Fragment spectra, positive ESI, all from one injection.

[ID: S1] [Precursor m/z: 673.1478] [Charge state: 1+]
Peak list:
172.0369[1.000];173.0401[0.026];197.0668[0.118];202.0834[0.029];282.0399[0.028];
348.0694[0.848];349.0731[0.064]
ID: Best ion formula, uncertain: C28H30N2NaO16+. This ion alone may not settle the call. Observed at 0.7 min.
Peak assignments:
172.0369 C8H7NNaO2+
348.0694 C14H15NNaO8+

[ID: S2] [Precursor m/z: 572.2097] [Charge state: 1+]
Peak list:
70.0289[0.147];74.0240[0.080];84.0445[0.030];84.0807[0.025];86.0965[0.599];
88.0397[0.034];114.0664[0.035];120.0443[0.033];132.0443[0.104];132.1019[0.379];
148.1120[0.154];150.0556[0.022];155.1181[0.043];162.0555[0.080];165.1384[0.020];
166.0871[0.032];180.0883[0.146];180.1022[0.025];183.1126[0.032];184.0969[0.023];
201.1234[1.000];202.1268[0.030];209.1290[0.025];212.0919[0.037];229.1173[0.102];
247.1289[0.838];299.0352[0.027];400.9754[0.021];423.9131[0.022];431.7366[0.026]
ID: By mass alone: 148.1120 C10H14N+, 132.1019 C6H14NO2+, 86.0965 C5H12N+, 74.0240 C2H4NO2+, 70.0289 C3H4NO+. Commonly read as 86.0965 (leucine or isoleucine immonium), though other structures fit. Observed at 0.8 min.

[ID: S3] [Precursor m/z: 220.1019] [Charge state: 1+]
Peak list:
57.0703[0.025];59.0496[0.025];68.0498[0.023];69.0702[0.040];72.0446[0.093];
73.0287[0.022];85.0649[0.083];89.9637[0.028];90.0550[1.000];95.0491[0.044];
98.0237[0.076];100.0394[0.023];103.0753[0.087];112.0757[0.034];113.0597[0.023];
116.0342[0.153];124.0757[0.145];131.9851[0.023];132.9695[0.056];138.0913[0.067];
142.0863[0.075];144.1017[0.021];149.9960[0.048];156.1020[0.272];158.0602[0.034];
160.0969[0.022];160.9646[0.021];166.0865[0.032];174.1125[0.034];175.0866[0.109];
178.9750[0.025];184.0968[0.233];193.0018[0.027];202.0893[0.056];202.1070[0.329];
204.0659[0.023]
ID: By mass alone: 156.1020 C8H14NO2+, 142.0863 C7H12NO2+, 116.0342 C4H6NO3+, 103.0753 C5H11O2+, 90.0550 C3H8NO2+, 85.0649 C5H9O+, 72.0446 C3H6NO+. Observed at 0.6 min.

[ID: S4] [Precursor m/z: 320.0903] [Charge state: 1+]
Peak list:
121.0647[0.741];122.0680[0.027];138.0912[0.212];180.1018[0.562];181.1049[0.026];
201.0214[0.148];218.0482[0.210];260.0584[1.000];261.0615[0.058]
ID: Ranked ion formulas (unconfirmed): C11H18N3O6S+ 0.55. Top candidate: [M+H]+ of C11H17N3O6S. Assuming C11H18N3O6S+: peaks explained: 260.0584 C10H14NO5S+, 218.0482 C8H12NO4S+, 201.0214 C8H9O4S+, 180.1018 C10H14NO2+, 138.0912 C8H12NO+, 121.0647 C8H9O+. Observed at 0.7 min.

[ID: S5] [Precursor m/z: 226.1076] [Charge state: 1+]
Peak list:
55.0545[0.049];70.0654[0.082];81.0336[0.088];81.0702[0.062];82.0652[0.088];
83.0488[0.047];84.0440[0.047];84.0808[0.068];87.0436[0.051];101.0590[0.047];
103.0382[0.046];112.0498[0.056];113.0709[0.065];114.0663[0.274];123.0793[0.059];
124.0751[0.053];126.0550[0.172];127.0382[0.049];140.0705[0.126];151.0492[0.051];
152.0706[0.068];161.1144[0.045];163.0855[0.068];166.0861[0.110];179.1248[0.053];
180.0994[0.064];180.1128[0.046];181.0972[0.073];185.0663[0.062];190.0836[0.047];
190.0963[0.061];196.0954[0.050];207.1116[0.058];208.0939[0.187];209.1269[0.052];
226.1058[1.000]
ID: Best ion formula, uncertain: C11H16NO4+. Observed at 0.7 min.

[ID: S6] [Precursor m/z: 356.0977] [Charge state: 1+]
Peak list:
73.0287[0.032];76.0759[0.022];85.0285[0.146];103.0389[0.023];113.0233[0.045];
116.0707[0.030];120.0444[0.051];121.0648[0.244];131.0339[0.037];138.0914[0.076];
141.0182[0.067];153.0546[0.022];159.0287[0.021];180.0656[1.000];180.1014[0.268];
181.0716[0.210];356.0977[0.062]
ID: Ion C15H18NO9+, likely [M+H]+ of C15H17NO9; structure open. Observed at 0.6 min.
Peak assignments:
85.0285 C4H5O2+
113.0233 C5H5O3+
120.0444 C7H6NO+
121.0648 C8H9O+
138.0914 C8H12NO+
141.0182 C6H5O4+
180.0656 C9H10NO3+
180.1014 C10H14NO2+
356.0977 C15H18NO9+ precursor

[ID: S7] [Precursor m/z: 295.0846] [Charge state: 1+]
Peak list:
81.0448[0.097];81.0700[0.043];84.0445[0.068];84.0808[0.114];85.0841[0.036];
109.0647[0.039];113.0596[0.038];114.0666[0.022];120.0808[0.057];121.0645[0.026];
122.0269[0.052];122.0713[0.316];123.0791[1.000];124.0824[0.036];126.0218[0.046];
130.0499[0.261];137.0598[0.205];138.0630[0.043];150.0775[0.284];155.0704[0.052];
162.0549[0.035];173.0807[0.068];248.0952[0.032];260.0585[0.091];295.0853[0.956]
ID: By mass alone: 155.0704 C8H11O3+, 130.0499 C5H8NO3+, 122.0713 C6H8N3+, 120.0808 C8H10N+, 84.0808 C5H10N+, 84.0445 C4H6NO+, 81.0448 C4H5N2+. Observed at 0.8 min.

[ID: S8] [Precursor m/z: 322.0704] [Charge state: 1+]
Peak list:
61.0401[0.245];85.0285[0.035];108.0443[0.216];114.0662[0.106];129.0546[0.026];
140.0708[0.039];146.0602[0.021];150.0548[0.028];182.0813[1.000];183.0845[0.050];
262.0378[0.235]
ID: By mass alone: 114.0662 C4H8N3O+, 108.0443 C6H6NO+. Ranked ion formulas (unconfirmed): C10H16N3O7S+ 0.37. Observed at 0.6 min.

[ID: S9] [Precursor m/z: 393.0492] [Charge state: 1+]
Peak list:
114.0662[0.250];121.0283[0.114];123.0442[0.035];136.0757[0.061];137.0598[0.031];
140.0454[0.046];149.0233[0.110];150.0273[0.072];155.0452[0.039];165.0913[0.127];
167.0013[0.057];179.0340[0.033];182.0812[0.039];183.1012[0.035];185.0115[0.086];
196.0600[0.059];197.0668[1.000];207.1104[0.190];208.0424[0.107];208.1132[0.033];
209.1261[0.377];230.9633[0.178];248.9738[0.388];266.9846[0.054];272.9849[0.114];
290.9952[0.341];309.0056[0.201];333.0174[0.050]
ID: By mass alone: 165.0913 C10H13O2+, 136.0757 C8H10NO+, 114.0662 C4H8N3O+. Observed at 0.7 min.

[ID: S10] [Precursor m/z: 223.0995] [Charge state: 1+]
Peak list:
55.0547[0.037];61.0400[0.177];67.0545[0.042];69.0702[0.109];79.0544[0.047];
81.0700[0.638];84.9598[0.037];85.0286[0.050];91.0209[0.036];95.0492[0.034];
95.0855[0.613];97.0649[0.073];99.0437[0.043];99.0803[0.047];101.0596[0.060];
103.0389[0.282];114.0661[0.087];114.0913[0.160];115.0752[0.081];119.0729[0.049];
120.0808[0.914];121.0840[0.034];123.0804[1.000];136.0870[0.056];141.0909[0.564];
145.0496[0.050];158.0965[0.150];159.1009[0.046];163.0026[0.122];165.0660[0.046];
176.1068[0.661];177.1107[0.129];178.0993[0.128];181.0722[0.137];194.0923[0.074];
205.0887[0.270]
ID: Mass differences fit H2O to 205.0887. By mass alone: 158.0965 C11H12N+, 136.0870 C7H10N3+, 120.0808 C8H10N+, 115.0752 C6H11O2+, 103.0389 C4H7O3+, 101.0596 C5H9O2+, 95.0855 C7H11+, 81.0700 C6H9+, 69.0702 C5H9+. Commonly read as 120.0808 (phenylalanine immonium), though other structures fit. Observed at 0.6 min.

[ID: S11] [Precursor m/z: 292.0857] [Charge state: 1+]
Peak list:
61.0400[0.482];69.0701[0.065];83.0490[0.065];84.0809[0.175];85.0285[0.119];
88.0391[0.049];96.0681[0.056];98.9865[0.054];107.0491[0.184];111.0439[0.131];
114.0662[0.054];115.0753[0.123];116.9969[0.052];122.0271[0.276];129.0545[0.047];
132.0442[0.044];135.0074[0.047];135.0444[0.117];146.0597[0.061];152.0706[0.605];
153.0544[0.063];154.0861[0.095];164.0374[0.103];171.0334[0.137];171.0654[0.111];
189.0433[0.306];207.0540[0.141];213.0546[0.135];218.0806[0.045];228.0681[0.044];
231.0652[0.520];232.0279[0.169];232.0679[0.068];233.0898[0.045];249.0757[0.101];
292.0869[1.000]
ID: By mass alone: 154.0861 C8H12NO2+, 153.0544 C8H9O3+, 152.0706 C8H10NO2+, 129.0545 C6H9O3+, 115.0753 C6H11O2+, 114.0662 C4H8N3O+, 111.0439 C6H7O2+, 107.0491 C7H7O+, 88.0391 C3H6NO2+, 85.0285 C4H5O2+, 84.0809 C5H10N+, 83.0490 C5H7O+, 69.0701 C5H9+. Commonly read as 84.0809 (lysine or pipecolate immonium), though other structures fit. Observed at 0.7 min.

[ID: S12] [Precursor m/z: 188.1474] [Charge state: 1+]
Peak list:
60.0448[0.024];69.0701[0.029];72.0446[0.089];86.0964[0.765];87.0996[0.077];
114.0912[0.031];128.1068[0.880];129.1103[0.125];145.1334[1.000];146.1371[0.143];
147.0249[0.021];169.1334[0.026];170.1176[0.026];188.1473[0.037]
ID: N-(5-acetamidopentyl)acetamide, CC(=O)NCCCCCNC(C)=O; C9H18N2O2, [M+H]+. No standard was run. Class: Carboxylic acids and derivatives. What was isolated is the M+1 isotope of that ion. Observed at 0.7 min.

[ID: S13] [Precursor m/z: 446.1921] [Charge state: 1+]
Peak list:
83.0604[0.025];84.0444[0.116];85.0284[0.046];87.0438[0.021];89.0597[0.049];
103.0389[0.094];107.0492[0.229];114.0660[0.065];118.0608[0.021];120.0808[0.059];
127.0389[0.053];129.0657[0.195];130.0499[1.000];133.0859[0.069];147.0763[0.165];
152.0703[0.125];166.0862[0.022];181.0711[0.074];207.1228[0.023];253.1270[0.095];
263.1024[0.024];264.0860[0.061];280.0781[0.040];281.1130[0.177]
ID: Best ion formula, uncertain: C22H28N3O7+. Observed at 0.6 min.
Peak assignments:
84.0444 C4H6NO+
85.0284 C4H5O2+
89.0597 C4H9O2+
103.0389 C4H7O3+
107.0492 C7H7O+
114.0660 C4H8N3O+
120.0808 C8H10N+
127.0389 C6H7O3+
129.0657 C5H9N2O2+
130.0499 C5H8NO3+
133.0859 C6H13O3+
147.0763 C5H11N2O3+
152.0703 C8H10NO2+
181.0711 C6H13O6+
264.0860 C13H14NO5+
281.1130 C13H17N2O5+

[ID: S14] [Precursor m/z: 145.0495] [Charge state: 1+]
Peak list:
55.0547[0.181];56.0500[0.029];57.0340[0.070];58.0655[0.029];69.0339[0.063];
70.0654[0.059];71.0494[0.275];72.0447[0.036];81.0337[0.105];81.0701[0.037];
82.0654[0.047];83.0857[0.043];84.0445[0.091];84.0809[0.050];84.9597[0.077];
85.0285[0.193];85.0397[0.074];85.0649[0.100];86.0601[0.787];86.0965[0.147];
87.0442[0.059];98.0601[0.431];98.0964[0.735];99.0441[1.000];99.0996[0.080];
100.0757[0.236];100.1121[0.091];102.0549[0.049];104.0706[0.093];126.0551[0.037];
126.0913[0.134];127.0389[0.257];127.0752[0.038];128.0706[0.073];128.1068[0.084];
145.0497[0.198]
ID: Mass differences fit H2O to 127.0389, CH2O2 to 99.0441, C2H4O2 to 85.0285, C2H2O3 to 71.0494. By mass alone: 127.0389 C6H7O3+, 99.0441 C5H7O2+, 87.0442 C4H7O2+, 85.0649 C5H9O+, 85.0397 C3H5N2O+, 85.0285 C4H5O2+, 84.0445 C4H6NO+, 81.0337 C5H5O+, 71.0494 C4H7O+, 69.0339 C4H5O+, 57.0340 C3H5O+, 55.0547 C4H7+. Observed at 0.8 min.

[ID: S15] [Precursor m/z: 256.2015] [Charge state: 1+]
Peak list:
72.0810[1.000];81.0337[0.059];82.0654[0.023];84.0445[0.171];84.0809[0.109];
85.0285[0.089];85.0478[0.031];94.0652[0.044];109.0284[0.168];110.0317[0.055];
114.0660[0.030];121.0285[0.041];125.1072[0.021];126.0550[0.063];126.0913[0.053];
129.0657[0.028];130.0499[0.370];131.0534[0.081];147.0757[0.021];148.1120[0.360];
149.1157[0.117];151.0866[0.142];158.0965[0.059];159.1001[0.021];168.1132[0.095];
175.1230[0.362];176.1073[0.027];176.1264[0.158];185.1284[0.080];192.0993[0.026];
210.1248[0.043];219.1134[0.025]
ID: By mass alone: 168.1132 C8H14N3O+, 148.1120 C10H14N+, 126.0913 C7H12NO+, 126.0550 C6H8NO2+, 85.0285 C4H5O2+, 84.0809 C5H10N+, 84.0445 C4H6NO+, 81.0337 C5H5O+, 72.0810 C4H10N+. Commonly read as 84.0445 (glutamate or glutamine fragment), though other structures fit. Observed at 0.6 min.

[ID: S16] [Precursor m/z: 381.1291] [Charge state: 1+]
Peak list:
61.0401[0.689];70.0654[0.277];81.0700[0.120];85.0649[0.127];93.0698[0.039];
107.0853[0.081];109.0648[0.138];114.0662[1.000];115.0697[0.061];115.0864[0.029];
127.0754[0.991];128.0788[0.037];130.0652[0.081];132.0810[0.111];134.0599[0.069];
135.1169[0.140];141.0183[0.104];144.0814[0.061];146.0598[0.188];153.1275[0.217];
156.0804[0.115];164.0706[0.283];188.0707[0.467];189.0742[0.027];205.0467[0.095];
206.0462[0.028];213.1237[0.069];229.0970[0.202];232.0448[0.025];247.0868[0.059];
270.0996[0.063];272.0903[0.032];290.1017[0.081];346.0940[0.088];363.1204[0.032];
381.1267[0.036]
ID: Best ion formula, uncertain: C17H21N2O8+. This scan alone may not settle the call. Observed at 0.9 min.
Peak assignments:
70.0654 C4H8N+
81.0700 C6H9+
85.0649 C5H9O+
107.0853 C8H11+
109.0648 C7H9O+
127.0754 C7H11O2+
130.0652 C9H8N+
132.0810 C9H10N+
134.0599 C8H8NO+
135.1169 C10H15+
141.0183 C6H5O4+
144.0814 C10H10N+
146.0598 C9H8NO+
153.1275 C10H17O+
156.0804 C11H10N+
164.0706 C9H10NO2+
188.0707 C11H10NO2+
213.1237 C10H17N2O3+
229.0970 C13H13N2O2+
247.0868 C16H11N2O+
290.1017 C15H16NO5+
381.1267 C17H21N2O8+ precursor

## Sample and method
Source: Homo sapiens
Mass spectrometer: Q Exactive
Method: C18 RP-UHPLC, positive mode, Q Exactive
Clinical group: no diabetes, overweight
Material: urine
Title: IIN - Seed Urine Data
